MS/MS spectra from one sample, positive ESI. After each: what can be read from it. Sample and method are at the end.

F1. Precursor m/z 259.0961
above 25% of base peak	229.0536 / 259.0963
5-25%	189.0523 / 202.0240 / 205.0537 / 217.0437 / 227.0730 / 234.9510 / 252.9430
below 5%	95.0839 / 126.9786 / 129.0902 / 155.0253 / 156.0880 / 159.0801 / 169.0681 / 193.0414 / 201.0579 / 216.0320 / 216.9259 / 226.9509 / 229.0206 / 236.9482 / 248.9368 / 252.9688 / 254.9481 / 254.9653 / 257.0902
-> Tentative composition C15H15O4+. RT = 245 s

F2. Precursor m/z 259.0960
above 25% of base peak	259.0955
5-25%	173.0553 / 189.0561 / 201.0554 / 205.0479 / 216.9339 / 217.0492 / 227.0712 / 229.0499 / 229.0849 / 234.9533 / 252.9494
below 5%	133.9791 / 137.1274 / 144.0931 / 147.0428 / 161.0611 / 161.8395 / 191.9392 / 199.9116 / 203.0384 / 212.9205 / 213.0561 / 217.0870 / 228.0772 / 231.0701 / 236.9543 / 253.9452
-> Tentative composition C15H15O4+. RT = 246 s

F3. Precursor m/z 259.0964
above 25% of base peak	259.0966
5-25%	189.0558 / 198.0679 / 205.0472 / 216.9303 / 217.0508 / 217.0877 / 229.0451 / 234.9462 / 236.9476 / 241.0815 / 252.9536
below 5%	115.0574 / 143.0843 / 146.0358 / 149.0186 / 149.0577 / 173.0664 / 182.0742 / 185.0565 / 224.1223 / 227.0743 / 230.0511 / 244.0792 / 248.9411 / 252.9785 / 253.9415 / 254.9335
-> Tentative composition C15H15O4+. RT = 247 s

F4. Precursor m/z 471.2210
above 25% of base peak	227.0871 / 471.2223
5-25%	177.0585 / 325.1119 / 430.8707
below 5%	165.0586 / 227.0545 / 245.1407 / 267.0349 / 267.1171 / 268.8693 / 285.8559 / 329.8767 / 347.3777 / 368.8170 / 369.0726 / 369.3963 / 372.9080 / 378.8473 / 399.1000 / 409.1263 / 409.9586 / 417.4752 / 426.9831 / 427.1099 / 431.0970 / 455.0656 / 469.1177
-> Ion formula C21H36NaO10+; adduct and structure open. A better scan would help confirm this. RT = 254 s

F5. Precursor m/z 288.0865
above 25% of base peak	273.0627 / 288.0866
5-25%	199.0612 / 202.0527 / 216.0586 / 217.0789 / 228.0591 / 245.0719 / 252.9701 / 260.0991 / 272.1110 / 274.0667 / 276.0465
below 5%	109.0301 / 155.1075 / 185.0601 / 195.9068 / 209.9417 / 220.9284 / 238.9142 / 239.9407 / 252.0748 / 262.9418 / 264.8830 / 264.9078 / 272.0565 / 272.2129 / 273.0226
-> C15H14NO5+; most likely C15H13NO5 as [M+H]+. No structure assigned. A better scan would help confirm this. (p = 0.93). RT = 255 s.
Peaks: 185.0601 C12H9O2+ | 199.0612 C9H11O5+ | 288.0866 C15H14NO5+ (precursor)

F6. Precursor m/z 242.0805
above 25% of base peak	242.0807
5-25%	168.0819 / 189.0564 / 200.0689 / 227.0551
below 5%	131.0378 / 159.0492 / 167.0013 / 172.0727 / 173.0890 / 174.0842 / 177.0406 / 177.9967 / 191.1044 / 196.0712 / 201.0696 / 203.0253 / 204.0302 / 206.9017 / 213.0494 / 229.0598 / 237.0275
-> Ion formula C14H12NO3+; adduct and structure open. A better scan would help confirm this. RT = 255 s

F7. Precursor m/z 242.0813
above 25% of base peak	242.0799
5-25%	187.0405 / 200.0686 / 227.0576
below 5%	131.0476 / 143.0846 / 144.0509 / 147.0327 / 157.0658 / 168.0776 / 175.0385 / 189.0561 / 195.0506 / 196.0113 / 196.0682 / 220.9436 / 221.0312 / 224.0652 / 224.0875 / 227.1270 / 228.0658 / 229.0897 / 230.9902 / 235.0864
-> Tentative composition C14H12NO3+. (p = 0.81). RT = 256 s.
Ranked candidates: 0.14 9-hydroxyimino-8,8-dimethyl-10H-pyrano[2,3-h]chromen-2-one, CC1(C)Oc2ccc3ccc(=O)oc3c2CC1=NO as [M+H-H2O]+ | 0.05 1,3-dihydroxy-N-methylacridone, Cn1c2ccccc2c(=O)c2c(O)cc(O)cc21 as [M+H]+ | 0.81 not listed
Peaks: 131.0476 C9H7O+ | 143.0846 C11H11+ | 157.0658 C11H9O+ | 175.0385 C10H7O3+ | 187.0405 C11H7O3+ | 189.0561 C11H9O3+ | 200.0686 C12H10NO2+ | 228.0658 C13H10NO3+ | 242.0799 C14H12NO3+ (precursor)

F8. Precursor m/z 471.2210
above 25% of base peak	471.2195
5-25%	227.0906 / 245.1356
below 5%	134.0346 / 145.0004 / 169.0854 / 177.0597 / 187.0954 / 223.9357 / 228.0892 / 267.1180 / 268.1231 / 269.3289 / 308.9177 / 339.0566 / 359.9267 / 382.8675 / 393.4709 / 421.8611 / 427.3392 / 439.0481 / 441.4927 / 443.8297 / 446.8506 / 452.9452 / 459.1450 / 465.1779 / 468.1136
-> Ion formula C21H36NaO10+; adduct and structure open. A better scan would help confirm this. RT = 257 s

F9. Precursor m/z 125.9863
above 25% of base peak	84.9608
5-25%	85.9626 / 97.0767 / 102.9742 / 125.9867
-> Reads as calcium adduct ion (CaC3H4NO2+). (p = 0.65). RT = 259 s

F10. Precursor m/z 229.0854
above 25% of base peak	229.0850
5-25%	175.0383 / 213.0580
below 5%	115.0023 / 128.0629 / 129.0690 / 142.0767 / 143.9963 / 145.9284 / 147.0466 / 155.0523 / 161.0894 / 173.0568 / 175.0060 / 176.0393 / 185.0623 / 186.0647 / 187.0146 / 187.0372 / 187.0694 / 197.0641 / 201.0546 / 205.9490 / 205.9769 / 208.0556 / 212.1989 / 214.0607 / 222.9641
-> Tentative composition C14H13O3+. RT = 260 s

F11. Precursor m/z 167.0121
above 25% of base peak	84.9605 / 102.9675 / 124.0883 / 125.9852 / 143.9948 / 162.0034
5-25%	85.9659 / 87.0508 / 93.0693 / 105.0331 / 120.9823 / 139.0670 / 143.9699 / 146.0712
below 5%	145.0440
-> Reads as inorganic or metal-containing ion. (p = 0.80). RT = 261 s

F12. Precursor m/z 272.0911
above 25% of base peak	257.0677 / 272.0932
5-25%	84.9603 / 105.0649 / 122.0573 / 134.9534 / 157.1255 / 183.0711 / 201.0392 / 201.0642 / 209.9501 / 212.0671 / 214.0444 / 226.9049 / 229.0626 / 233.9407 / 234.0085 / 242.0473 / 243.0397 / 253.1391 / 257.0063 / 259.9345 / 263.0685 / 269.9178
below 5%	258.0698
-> Ion formula C15H14NO4+; adduct and structure open. A better scan would help confirm this. (p = 0.92). RT = 263 s

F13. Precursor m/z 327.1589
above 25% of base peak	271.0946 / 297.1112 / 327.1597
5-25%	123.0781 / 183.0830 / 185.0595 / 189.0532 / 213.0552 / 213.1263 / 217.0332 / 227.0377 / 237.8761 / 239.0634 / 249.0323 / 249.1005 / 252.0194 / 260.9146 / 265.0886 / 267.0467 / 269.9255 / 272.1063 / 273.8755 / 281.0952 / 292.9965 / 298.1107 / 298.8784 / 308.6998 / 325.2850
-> Tentative composition C20H23O4+. RT = 264 s

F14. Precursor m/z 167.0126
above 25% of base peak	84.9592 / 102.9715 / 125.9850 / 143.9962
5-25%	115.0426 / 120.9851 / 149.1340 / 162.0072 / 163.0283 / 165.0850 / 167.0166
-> Reads as inorganic or metal-containing ion. (p = 0.80). RT = 264 s

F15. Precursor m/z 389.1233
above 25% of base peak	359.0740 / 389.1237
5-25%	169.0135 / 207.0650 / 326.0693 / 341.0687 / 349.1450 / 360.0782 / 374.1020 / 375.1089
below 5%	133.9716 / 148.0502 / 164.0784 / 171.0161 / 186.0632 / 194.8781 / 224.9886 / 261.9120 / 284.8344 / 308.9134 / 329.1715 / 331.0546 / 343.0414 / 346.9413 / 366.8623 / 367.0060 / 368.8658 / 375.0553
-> C20H21O8+; most likely C20H20O8 as [M+H]+. No structure assigned. Likely class: Flavonoids. (p = 0.82). RT = 265 s.
Peaks: 169.0135 C7H5O5+ | 207.0650 C11H11O4+ | 359.0740 C18H15O8+ | 375.1089 C19H19O8+ | 389.1237 C20H21O8+ (precursor)

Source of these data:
Sample origin: Citrus sinensis
MS platform: maXis 4G
Preparation in this study: Plant tissue extracted with ethanol; LC-MS on a Bruker maXis 4G QTOF, samples run in plates.
Sample metadata: material: Budwood; strain: Parson Brown; hlb disease rating: 4; genotype: rootstock: Sour Orange; health: Sick
Title: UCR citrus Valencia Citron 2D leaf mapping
